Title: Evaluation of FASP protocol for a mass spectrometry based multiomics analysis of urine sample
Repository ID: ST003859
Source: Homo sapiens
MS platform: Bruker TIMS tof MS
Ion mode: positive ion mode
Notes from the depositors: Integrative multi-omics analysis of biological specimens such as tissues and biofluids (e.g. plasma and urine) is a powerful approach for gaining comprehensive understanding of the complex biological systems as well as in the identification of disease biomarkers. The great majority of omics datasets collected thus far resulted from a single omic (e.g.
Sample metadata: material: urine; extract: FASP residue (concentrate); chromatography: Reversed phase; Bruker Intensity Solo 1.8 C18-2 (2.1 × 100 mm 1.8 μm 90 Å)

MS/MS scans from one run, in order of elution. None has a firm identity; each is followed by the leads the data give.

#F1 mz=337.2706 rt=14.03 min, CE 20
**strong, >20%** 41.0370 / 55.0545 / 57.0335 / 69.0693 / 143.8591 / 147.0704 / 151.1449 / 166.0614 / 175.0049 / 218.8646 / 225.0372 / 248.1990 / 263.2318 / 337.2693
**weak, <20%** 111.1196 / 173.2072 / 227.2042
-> Best ion formula, uncertain: C21H37O3+. The spectrum may be mixed.

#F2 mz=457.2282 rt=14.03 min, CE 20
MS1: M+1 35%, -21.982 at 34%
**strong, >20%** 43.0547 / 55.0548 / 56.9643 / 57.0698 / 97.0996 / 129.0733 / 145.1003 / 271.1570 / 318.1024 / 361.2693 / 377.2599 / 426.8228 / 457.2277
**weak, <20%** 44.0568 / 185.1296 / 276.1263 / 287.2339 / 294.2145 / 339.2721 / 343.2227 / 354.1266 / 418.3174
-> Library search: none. No confident formula. Fragments with one fitting formula: 145.1003 C11H13+, 57.0698 C4H9+.

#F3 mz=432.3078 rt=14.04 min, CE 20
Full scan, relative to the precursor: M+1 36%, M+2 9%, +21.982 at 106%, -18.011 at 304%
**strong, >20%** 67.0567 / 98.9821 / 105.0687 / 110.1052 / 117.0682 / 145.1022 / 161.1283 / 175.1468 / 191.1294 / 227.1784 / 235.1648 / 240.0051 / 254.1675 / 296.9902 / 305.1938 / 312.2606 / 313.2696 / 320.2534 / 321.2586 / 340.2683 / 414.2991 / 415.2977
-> Best ion formula, uncertain: C26H42NO4+. Some main peaks are unassigned, so the spectrum may be mixed.
